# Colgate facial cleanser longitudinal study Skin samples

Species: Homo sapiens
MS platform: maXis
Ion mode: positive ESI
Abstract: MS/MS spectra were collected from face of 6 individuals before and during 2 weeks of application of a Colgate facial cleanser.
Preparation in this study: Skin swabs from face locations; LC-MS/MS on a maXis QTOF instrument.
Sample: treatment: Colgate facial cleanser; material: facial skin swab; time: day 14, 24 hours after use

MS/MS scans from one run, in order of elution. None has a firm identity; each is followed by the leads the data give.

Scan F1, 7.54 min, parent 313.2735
86.1032 | 17;
91.0543 | 13 C7H7+;
95.0861 | 18 C7H11+;
97.1032 | 27;
111.0854 | 18;
125.1050 | 14;
127.1128 | 17 C8H15O+;
129.0942 | 16;
137.1366 | 19;
141.0908 | 19 C8H13O2+;
161.1296 | 18;
167.1488 | 16;
171.1384 | 14 C10H19O2+;
176.1342 | 16;
177.1575 | 17;
183.1197 | 15;
186.1551 | 14;
207.1722 | 16;
213.1485 | 12 C12H21O3+;
219.2119 | 12 C16H27+;
233.2283 | 17;
237.2221 | 20 C16H29O+;
249.2211 | 28 C17H29O+;
251.2351 | 26 C17H31O+;
252.2439 | 29;
253.1921 | 12;
255.2355 | 13;
267.2321 | 21 C17H31O2+;
268.2328 | 13;
281.2480 | 12 C18H33O2+;
285.2432 | 100 C17H33O3+;
286.2487 | 38;
297.2446 | 14 C18H33O3+;
297.2743 | 45;
299.2552 | 25;
313.2700 | 43 C19H37O3+ (precursor)
-> Tentative composition C19H37O3+. Confidence 0.87.

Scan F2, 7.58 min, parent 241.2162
81.0712 | 3 C6H9+;
83.0825 | 1;
93.0691 | 6 C7H9+;
95.0853 | 9 C7H11+;
96.0865 | 2;
97.0983 | 7;
107.0845 | 7 C8H11+;
109.0988 | 2;
111.0810 | 4 C7H11O+;
111.1157 | 6 C8H15+;
113.0945 | 2;
121.1029 | 6;
125.0985 | 2;
125.1294 | 1;
127.1093 | 2;
129.0922 | 3 C7H13O2+;
135.1158 | 5;
143.0719 | 1;
143.1114 | 1;
149.1309 | 3;
167.1408 | 2;
171.1361 | 4;
177.1661 | 4;
181.1966 | 2;
191.1800 | 67 C14H23+;
192.1834 | 6;
195.1778 | 1;
200.2042 | 1;
209.1908 | 69 C14H25O+;
210.1956 | 10;
211.1974 | 2;
241.2175 | 100 C15H29O2+ (precursor)
-> A weak lead: FA 14:1 methyl ester, C15H28O2, [M+H]+. Confidence 0.52.

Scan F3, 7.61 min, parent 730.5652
89.0592 | 4 C4H9O2+;
97.1031 | 2;
98.1027 | 1;
111.1191 | 2;
113.1287 | 1;
117.0902 | 1 C6H13O2+;
127.1432 | 1;
133.0867 | 13 C6H13O3+;
134.0871 | 1;
141.1627 | 1 C10H21+;
153.1654 | 1;
175.0958 | 2 C8H15O4+;
177.1104 | 19;
182.1381 | 1;
184.0725 | 1;
211.2407 | 4 C15H31+;
219.1172 | 1 C17H15+;
221.1373 | 5 C10H21O5+;
255.2697 | 1 C17H35O+;
265.1634 | 2 C12H25O6+;
283.1757 | 1 C12H27O7+;
299.2955 | 1 C19H39O2+;
309.1817 | 1;
353.2061 | 1;
401.2565 | 1;
419.3262 | 1;
449.3812 | 1 C25H53O6+;
459.2798 | 1 C20H43O11+;
647.4676 | 2;
669.5128 | 9 C35H73O11+;
670.5219 | 7;
671.5181 | 2;
713.5438 | 9 C37H77O12+;
714.5474 | 5;
715.5413 | 1;
730.5646 | 100 C37H80NO12+ (precursor)
-> C37H80NO12+; most likely C37H76O12 as [M+NH4]+. No structure assigned. Confidence 0.75.
Candidates for C37H76O12 [M+NH4]+, with the chance of each: CCCCCCCCCCCCCCCOCCOCCOCCOCCOCCOCCOCCOCCOCCOCCOCCO (0.15); other (0.85)

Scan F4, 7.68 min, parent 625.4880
89.0576 | 11;
117.0919 | 8 C6H13O2+;
130.1590 | 3;
131.0714 | 5 C6H11O3+;
133.0876 | 39;
166.1697 | 2;
173.1259 | 3;
175.1077 | 3;
177.1122 | 31 C8H17O4+;
178.1163 | 3;
179.1019 | 3;
211.2422 | 7 C15H31+;
221.1388 | 14 C10H21O5+;
222.1382 | 4;
239.1498 | 6 C10H23O6+;
241.1583 | 3 C17H21O+;
265.1643 | 5 C12H25O6+;
283.1713 | 4 C19H23O2+;
299.2953 | 20 C19H39O2+;
309.1969 | 3;
314.2632 | 3;
327.2025 | 7 C14H31O8+;
343.3171 | 9;
344.3225 | 4;
353.2192 | 3 C16H33O8+;
371.2200 | 5;
387.3434 | 6;
397.2427 | 3 C18H37O9+;
415.2549 | 32 C18H39O10+;
416.2579 | 9;
419.3191 | 3;
581.4639 | 5 C31H65O9+;
582.4747 | 3;
622.0201 | 5;
623.4094 | 4;
625.4847 | 100 C33H69O10+ (precursor)
-> Ion formula C33H69O10+; adduct and structure open. Confidence 0.97.

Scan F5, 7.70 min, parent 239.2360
81.0693 | 46 C6H9+;
83.0862 | 29 C6H11+;
85.1028 | 39;
91.0558 | 14;
95.0853 | 73 C7H11+;
96.0935 | 17;
97.1028 | 31;
99.1172 | 28 C7H15+;
109.1033 | 42;
110.1044 | 25;
111.1188 | 8;
117.0910 | 18;
123.1180 | 30 C9H15+;
137.1289 | 12;
139.0398 | 3;
141.1633 | 13 C10H21+;
155.1765 | 10;
157.0755 | 10;
191.1799 | 9 C14H23+;
193.1243 | 24;
209.1936 | 16;
221.2037 | 13;
221.2264 | 18 C16H29+;
221.9969 | 2;
239.2357 | 100 C16H31O+ (precursor)
-> C16H31O+; most likely C16H32O2 as [M+H-H2O]+. No structure assigned. This scan alone may not settle the call. Confidence 0.73.
Candidates for C16H32O2 [M+H-H2O]+, with the chance of each: Palmitic acid, CCCCCCCCCCCCCCCC(=O)O (0.26); 2,3-dimethyltetradecanoic acid, CCCCCCCCCCCC(C)C(C)C(=O)O (0.06); 3,5-dimethyl-tetradecanoic acid, CCCCCCCCCC(C)CC(C)CC(=O)O (0.03); other (0.65)

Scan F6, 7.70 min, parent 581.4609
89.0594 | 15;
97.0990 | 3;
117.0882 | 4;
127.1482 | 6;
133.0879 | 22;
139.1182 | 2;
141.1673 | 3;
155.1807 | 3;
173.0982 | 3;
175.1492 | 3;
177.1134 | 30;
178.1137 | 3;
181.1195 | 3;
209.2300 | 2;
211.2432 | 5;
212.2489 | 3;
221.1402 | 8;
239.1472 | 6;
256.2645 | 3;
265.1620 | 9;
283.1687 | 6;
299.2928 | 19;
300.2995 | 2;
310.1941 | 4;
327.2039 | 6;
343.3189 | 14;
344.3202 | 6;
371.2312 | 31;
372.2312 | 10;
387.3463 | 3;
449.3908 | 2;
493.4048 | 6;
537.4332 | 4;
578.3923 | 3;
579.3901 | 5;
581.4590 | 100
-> C31H65O9+; most likely C31H64O9 as [M+H]+. No structure assigned.

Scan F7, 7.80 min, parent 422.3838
90.0610 | 4;
107.0709 | 14 C4H11O3+;
127.1047 | 6;
133.0853 | 18;
141.1645 | 4 C10H21+;
151.0977 | 27 C6H15O4+;
163.1096 | 6;
167.1038 | 4;
169.2021 | 5;
177.1689 | 7;
179.0759 | 8;
179.1728 | 6;
195.1238 | 32 C8H19O5+;
196.1198 | 4;
229.1937 | 6 C17H25+;
232.2108 | 4;
233.1891 | 4;
252.1104 | 5;
269.2177 | 5;
271.2475 | 6;
299.2873 | 12;
307.1348 | 6;
339.2773 | 6;
347.2783 | 5;
349.2770 | 6;
357.1952 | 8;
357.3073 | 4;
361.3299 | 100 C21H45O4+;
362.3355 | 35;
363.3328 | 7;
405.3589 | 82 C23H49O5+;
406.3592 | 28;
406.4002 | 4;
420.3147 | 6;
420.3771 | 4;
422.3881 | 11 C23H52NO5+ (precursor)
-> Tentative composition C23H52NO5+. This scan alone may not settle the call. Confidence 0.73.
Candidates for C23H48O5 [M+NH4]+, with the chance of each: 2-[2-[2-(2-pentadecoxyethoxy)ethoxy]ethoxy]ethanol, CCCCCCCCCCCCCCCOCCOCCOCCOCCO (0.24); other (0.76)

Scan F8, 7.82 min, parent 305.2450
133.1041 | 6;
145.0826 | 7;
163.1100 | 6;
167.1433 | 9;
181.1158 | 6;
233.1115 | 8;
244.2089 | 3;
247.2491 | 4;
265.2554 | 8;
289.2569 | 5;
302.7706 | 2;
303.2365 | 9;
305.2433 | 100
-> Ion formula C18H34NaO2+; adduct and structure open. Another ion of the same compound would help confirm this.

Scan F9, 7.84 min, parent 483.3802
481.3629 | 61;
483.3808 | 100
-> Tentative composition C30H52NaO3+. This scan alone may not settle the call.

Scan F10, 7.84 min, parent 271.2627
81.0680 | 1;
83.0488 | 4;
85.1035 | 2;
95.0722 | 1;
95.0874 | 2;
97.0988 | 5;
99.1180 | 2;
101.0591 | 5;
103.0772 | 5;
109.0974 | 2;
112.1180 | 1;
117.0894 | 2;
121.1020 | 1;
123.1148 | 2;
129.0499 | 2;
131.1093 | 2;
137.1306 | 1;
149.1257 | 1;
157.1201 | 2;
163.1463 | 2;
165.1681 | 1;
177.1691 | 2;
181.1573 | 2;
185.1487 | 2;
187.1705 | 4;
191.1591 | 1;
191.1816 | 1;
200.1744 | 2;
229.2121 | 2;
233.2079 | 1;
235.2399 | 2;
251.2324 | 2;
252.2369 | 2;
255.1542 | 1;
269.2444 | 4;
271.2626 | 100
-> Ion formula C17H35O2+; adduct and structure open.

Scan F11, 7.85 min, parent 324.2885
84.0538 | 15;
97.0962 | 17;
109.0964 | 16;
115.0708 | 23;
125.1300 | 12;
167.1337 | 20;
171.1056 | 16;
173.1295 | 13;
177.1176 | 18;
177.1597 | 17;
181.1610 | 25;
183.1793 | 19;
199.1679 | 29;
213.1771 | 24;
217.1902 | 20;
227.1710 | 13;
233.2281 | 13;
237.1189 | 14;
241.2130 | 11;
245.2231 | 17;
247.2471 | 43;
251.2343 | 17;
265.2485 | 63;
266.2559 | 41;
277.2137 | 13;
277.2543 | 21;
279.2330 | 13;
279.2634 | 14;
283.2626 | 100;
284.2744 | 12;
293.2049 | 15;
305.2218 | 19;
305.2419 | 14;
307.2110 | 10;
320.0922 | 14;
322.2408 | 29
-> Tentative composition C20H38NO2+. Much of the strong signal is not assigned to this ion.

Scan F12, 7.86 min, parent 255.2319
83.0845 | 2 C6H11+;
95.0847 | 4 C7H11+;
96.0883 | 1;
97.0641 | 2 C6H9O+;
97.0977 | 2;
107.0851 | 3 C8H11+;
109.1008 | 7 C8H13+;
111.1188 | 5;
121.1012 | 6 C9H13+;
123.1162 | 4 C9H15+;
125.0970 | 1;
125.1329 | 3 C9H17+;
129.0934 | 1;
135.1169 | 6 C10H15+;
136.1233 | 1;
137.1364 | 2;
139.1124 | 1;
149.1314 | 3;
153.1265 | 3 C10H17O+;
167.1439 | 2 C11H19O+;
171.1375 | 1;
180.1803 | 1;
181.1530 | 1;
181.1914 | 2;
185.1520 | 1;
191.1802 | 31 C14H23+;
192.1856 | 5;
205.1947 | 6 C15H25+;
206.2007 | 1;
209.1925 | 39;
210.1957 | 6;
223.2073 | 6 C15H27O+;
224.2145 | 1;
235.2456 | 1;
236.2506 | 1;
255.2323 | 100 C16H31O2+ (precursor)
-> Ion formula C16H31O2+; adduct and structure open. Possibly formed in the source. Confidence 1.00.

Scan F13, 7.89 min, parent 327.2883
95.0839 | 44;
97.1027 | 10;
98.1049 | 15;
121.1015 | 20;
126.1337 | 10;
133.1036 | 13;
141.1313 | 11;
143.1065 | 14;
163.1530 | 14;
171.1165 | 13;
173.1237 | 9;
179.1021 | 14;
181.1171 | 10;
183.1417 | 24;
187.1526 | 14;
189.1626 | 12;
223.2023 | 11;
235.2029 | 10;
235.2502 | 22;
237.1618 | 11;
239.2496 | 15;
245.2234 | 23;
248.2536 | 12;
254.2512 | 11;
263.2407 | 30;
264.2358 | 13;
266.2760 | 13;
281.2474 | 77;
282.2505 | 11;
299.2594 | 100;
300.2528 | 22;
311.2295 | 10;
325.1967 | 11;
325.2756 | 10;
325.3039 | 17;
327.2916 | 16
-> Tentative composition C20H39O3+. Much of the strong signal is not assigned to this ion.

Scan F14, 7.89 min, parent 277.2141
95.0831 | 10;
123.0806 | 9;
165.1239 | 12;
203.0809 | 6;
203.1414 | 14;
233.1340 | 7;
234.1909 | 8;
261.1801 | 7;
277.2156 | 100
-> Tentative composition C18H29O2+. Possibly formed in the source.

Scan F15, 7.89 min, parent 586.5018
95.0530 | 8;
111.1161 | 8 C8H15+;
126.0644 | 13;
239.0793 | 7;
241.2166 | 8 C15H29O2+;
249.2224 | 8 C17H29O+;
263.2325 | 9;
264.2370 | 10;
275.1699 | 11;
276.2328 | 13 C18H30NO+;
283.2117 | 8;
284.2512 | 7;
298.2647 | 8;
301.2174 | 8 C20H29O2+;
308.2255 | 8;
312.2515 | 24 C18H34NO3+;
313.2391 | 8 C18H33O4+;
317.1707 | 9;
330.2655 | 11 C18H36NO4+;
363.0899 | 8;
363.2592 | 9;
385.3137 | 9;
425.3050 | 9;
467.3638 | 9;
507.3788 | 14;
517.3782 | 11;
527.3896 | 10;
532.4703 | 9 C34H62NO3+;
550.4675 | 12;
565.4064 | 12;
568.4918 | 100 C34H66NO5+;
569.4998 | 35;
583.4359 | 11;
583.5497 | 21;
584.4092 | 12;
584.5474 | 24
-> Tentative composition C34H68NO6+. Confidence 0.84.

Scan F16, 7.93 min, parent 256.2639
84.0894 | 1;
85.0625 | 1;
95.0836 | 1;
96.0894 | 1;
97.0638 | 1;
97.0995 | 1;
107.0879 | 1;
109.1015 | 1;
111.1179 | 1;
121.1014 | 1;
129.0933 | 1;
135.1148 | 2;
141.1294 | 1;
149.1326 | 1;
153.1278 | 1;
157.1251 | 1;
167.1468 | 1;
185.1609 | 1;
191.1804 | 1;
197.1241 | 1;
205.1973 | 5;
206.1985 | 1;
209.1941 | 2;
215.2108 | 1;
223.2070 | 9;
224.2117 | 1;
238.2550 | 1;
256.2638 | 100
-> Tentative composition C16H34NO+. This scan alone may not settle the call.
